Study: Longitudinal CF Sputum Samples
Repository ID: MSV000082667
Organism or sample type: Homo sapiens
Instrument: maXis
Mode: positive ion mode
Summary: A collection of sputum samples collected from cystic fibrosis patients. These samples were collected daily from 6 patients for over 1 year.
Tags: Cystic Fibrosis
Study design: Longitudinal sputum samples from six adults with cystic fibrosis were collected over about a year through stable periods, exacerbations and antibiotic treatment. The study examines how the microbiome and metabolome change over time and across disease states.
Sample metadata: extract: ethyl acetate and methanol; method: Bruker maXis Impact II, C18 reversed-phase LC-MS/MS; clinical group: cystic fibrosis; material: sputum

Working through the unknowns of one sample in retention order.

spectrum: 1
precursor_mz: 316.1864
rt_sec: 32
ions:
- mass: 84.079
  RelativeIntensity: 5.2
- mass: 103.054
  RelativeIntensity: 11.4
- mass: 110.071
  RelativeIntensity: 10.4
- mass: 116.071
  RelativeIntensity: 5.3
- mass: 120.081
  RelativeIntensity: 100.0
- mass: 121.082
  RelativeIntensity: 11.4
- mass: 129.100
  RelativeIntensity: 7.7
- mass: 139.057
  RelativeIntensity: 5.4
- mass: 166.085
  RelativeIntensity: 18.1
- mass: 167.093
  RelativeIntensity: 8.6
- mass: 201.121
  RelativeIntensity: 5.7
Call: By mass alone: 120.081 C8H10N+, 116.071 C5H10NO2+, 110.071 C5H8N3+, 103.054 C8H7+. Possible markers: 120.081 (phenylalanine immonium). Candidate ion formulas, none certain: C14H26N3O5+ 0.08. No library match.

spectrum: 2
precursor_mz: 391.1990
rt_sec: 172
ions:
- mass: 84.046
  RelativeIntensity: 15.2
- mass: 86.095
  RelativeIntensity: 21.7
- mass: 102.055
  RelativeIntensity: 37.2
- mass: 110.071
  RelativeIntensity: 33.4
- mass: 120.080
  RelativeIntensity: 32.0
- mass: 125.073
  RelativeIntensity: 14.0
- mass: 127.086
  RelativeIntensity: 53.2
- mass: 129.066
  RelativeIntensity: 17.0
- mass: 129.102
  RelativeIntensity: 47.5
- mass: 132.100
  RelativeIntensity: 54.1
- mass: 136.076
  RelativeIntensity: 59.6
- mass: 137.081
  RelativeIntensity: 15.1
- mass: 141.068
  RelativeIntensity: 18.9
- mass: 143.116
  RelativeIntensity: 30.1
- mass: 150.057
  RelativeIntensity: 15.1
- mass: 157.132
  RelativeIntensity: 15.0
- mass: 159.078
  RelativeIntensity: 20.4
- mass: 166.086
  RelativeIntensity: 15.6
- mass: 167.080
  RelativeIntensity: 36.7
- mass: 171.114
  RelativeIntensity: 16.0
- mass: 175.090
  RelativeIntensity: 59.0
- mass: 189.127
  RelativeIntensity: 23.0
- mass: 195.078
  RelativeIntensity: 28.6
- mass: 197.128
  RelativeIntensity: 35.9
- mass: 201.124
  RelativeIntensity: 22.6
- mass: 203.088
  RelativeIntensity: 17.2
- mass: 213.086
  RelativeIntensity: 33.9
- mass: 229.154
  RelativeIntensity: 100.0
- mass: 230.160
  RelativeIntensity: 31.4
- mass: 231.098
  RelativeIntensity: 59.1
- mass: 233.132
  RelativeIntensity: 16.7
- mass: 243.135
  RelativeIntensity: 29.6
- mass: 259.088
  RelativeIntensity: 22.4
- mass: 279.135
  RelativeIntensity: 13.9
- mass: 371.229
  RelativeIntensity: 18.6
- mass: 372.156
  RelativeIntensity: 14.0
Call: By mass alone: 129.102 C6H13N2O+, 129.066 C5H9N2O2+, 127.086 C6H11N2O+, 120.080 C8H10N+, 110.071 C5H8N3+, 102.055 C4H8NO2+. Possible markers: 120.080 (phenylalanine immonium), 110.071 (histidine immonium). No formula scored well. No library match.

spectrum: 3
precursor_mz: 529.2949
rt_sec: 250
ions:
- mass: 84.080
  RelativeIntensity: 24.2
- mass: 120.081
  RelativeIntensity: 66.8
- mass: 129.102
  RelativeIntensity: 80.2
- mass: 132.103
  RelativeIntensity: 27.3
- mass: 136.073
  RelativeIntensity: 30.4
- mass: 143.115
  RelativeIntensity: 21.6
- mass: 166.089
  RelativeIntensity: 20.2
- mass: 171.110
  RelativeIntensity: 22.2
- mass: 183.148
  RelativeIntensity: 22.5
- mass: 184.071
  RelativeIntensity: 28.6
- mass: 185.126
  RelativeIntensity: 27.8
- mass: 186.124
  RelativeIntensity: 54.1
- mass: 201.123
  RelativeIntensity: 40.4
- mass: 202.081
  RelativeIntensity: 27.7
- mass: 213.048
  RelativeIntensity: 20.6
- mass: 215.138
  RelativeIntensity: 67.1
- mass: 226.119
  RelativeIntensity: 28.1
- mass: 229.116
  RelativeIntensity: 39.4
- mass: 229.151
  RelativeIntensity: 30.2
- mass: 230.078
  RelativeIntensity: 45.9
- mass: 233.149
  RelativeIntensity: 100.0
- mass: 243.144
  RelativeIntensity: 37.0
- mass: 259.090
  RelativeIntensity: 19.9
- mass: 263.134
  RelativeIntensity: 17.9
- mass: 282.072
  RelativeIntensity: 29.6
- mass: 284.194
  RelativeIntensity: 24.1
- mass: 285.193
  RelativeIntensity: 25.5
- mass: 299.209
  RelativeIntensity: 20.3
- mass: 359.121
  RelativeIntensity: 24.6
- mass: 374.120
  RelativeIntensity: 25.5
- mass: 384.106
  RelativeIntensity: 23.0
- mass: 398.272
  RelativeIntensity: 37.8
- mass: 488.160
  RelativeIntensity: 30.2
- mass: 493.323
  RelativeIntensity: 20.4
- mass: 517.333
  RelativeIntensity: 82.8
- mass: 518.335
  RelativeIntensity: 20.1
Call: By mass alone: 129.102 C6H13N2O+, 84.080 C5H10N+. Possible markers: 84.080 (lysine or pipecolate immonium). No formula scored well. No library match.

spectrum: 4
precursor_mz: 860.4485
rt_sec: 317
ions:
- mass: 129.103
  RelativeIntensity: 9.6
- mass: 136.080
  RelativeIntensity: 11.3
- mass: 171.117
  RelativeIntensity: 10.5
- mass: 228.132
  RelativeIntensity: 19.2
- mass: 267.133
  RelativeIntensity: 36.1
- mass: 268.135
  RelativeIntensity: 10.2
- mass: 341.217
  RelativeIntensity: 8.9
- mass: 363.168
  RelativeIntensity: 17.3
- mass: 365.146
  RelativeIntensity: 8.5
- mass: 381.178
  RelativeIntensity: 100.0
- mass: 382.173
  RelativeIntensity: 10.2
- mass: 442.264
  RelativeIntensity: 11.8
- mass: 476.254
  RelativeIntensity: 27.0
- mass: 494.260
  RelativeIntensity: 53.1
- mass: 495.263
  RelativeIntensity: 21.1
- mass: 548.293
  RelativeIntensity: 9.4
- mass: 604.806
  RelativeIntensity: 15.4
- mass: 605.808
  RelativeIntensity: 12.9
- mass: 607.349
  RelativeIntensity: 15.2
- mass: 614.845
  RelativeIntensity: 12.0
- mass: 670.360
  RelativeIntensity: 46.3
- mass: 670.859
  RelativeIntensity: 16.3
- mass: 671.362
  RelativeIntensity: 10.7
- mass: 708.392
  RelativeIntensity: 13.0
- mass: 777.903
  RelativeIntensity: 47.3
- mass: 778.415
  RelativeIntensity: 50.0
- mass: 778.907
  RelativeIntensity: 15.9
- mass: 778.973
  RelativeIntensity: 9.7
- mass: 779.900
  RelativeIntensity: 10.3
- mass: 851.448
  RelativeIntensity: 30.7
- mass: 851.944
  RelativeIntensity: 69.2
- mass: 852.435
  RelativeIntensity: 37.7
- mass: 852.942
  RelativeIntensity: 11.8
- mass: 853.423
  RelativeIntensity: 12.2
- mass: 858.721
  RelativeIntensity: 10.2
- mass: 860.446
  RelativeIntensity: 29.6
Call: By mass alone: 171.117 C13H15+, 129.103 C6H13N2O+. No formula scored well. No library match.

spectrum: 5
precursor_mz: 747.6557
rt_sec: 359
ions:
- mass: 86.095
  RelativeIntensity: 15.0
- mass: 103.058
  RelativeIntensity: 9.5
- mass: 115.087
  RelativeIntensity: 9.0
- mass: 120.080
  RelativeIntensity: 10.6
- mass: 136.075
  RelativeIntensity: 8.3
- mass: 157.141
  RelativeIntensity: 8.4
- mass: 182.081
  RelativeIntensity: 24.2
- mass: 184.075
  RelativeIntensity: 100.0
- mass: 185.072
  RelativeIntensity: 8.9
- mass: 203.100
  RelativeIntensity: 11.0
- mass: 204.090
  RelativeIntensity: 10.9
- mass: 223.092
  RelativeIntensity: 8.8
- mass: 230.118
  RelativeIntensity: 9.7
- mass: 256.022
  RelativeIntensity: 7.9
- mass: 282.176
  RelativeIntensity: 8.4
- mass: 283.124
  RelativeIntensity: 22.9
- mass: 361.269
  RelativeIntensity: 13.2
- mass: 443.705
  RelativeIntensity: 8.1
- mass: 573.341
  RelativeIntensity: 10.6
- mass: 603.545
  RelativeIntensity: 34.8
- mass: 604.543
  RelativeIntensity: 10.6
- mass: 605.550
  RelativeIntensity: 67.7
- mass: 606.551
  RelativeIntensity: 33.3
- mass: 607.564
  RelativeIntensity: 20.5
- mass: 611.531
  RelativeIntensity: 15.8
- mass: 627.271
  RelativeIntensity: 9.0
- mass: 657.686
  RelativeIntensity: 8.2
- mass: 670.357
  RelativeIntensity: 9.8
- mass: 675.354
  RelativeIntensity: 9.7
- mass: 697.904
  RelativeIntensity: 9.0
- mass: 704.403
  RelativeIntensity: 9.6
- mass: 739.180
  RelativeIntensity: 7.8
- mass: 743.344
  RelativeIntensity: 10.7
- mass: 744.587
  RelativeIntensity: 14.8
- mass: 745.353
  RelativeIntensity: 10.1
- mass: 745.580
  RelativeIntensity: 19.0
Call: By mass alone: 120.080 C8H10N+, 115.087 C5H11N2O+. No formula scored well. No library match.

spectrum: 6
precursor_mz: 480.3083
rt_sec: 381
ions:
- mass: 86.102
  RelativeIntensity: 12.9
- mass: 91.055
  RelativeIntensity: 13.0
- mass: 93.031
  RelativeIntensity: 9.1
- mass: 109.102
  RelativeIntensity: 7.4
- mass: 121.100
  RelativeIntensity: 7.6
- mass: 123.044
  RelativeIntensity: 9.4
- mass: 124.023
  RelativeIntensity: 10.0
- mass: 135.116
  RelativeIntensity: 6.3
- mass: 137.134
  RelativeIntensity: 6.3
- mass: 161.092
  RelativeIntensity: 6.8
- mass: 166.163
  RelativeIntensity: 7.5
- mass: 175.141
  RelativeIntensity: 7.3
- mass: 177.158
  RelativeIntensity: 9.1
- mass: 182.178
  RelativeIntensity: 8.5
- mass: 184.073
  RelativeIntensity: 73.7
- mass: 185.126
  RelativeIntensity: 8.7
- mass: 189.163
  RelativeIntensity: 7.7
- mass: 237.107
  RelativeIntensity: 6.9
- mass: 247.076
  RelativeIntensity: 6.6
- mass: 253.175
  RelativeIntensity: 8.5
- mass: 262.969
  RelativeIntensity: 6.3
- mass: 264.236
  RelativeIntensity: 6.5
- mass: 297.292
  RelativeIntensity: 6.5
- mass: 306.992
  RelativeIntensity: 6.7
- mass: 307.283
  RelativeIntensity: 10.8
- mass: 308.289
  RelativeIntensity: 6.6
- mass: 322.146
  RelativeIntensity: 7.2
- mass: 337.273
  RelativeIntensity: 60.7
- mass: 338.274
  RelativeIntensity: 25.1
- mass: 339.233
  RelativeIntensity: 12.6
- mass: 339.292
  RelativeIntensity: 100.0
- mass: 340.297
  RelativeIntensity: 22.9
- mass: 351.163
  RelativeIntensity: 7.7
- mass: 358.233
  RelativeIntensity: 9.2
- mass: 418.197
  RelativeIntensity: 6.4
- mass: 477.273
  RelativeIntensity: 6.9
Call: Main product ions: 358.233 C15H37NO6P+, 337.273 C21H37O3+, 189.163 C14H21+, 123.044 C7H7O2+, 121.100 C9H13+, 91.055 C7H7+. Tentative composition C23H47NO7P+.

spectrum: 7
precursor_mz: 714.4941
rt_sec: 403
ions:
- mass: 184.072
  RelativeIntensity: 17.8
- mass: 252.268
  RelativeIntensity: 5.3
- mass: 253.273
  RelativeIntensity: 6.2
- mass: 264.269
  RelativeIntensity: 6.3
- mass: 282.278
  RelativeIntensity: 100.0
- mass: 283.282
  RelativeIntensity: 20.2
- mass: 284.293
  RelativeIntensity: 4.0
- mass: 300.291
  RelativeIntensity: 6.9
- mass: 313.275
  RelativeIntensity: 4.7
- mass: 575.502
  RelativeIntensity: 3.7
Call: Candidate ion formulas, none certain: C42H68NO8+ 0.14. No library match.

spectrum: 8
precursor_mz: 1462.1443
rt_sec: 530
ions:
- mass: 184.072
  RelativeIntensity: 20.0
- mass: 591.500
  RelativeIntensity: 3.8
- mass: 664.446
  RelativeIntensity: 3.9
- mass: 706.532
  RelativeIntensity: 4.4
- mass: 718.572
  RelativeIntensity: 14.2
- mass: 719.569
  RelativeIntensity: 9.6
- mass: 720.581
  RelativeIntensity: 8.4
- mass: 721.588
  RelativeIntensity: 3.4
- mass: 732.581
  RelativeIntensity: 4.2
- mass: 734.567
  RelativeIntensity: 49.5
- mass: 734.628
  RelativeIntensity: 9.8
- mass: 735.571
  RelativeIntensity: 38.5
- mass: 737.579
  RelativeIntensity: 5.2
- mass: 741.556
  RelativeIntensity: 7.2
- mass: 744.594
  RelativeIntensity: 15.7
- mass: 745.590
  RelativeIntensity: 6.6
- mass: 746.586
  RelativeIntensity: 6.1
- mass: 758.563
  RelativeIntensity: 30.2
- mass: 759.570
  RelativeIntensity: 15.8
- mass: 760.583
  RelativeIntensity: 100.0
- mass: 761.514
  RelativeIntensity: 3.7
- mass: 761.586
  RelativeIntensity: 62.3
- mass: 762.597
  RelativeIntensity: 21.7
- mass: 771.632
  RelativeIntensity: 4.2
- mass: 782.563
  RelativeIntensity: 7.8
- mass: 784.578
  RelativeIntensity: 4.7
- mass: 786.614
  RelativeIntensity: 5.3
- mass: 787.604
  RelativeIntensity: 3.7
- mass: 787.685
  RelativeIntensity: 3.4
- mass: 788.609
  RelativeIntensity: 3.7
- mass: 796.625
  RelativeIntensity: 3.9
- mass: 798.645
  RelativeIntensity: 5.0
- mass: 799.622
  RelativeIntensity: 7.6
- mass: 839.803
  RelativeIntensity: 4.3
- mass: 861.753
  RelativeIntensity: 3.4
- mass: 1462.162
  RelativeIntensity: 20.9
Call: Tentative composition C80H164N2NaO14P2+. This ion alone may not settle the call. Some main peaks are unassigned, so the spectrum may be mixed.

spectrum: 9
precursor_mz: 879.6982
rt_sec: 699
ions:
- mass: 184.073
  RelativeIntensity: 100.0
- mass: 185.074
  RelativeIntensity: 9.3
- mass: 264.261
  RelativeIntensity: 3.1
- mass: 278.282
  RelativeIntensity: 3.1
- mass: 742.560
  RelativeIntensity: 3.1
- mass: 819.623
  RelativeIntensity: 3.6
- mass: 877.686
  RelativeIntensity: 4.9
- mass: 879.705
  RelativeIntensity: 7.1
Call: Likely the lipid PC O-44:5 (C52H96NO7P, [M+H]+). The selected precursor is its M+1 isotope peak. (p = 0.76)

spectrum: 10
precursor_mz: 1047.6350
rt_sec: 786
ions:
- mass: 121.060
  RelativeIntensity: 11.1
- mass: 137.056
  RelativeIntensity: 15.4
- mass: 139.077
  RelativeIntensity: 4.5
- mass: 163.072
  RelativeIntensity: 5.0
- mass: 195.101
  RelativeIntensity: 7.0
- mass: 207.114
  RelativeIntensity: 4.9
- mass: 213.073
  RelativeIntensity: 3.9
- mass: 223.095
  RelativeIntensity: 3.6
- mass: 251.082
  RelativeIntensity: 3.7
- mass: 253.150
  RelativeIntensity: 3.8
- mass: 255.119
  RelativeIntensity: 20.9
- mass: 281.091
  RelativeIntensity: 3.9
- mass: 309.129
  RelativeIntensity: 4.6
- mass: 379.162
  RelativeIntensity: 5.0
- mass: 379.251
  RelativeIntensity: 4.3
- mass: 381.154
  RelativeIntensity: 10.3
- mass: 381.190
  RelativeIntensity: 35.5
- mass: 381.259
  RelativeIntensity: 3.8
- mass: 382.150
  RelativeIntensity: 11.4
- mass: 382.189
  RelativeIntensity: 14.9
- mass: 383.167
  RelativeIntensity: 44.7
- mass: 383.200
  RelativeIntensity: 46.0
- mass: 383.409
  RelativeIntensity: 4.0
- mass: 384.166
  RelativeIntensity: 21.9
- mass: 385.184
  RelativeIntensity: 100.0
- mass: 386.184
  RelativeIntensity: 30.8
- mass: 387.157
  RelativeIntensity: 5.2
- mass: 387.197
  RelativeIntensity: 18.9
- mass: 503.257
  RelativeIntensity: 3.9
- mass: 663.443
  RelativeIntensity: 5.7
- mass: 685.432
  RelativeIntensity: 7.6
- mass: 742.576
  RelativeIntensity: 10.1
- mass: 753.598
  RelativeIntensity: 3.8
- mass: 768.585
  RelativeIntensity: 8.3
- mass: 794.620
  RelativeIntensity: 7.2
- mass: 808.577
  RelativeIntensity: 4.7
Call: Tentative composition C56H91N2O16+. (p = 0.80).
Possible structures for C56H87NO16 [M+NH4]+ (probability): COC1CC2CCC(C)C(O)(O2)C(=O)C(=O)N2CCCCC2C(=O)OC(C(C)CC2CCC(OC(=O)C(C)(CO)CO)C(OC)C2)CC(=O)C(C)C=C(C)C(O)C(CO)C(=O)C(C)CC(C)C=CC=CC=C1C 0.10; COC1CC2CCC(C)C(=O)C(O)(O2)C(=O)N2CCCCC2C(=O)OC(C(C)CC2CCC(OC(=O)C(C)(CO)CO)C(OC)C2)CC(=O)C(C)C=C(C)C(O)C(OC)C(=O)C(C)CC(C)C=CC=CC=C1C 0.09; COC1CC(CC(C)C2CC(=O)C(C)C=C(C)C(O)C(CO)C(=O)C(C)CC(C)C=CC=CC=C(C)C(CO)CC3CCC(C)C(O)(O3)C(=O)C(=O)N3CCCCC3C(=O)O2)CCC1OC(=O)C(C)(CO)CO 0.07; Temsirolimus, COC1CC2CCC(C)C(O)(O2)C(=O)C(=O)N2CCCCC2C(=O)OC(C(C)CC2CCC(OC(=O)C(C)(CO)CO)C(OC)C2)CC(=O)C(C)=CC(C)C(O)C(OC)C(=O)C(C)CC(C)C=CC=CC=C1C 0.05; COC1CC(CC(C)C2CC(=O)C(C)C=C(C)C(O)C(OC)C(=O)C(C)CC(C)C=CC=CC=C(C)C(OCC3COC(CO)CO3)CC3CCC(C)C(O)(O3)C(=O)C(=O)N3CCCCC3C(=O)O2)CCC1O 0.04; something else 0.65
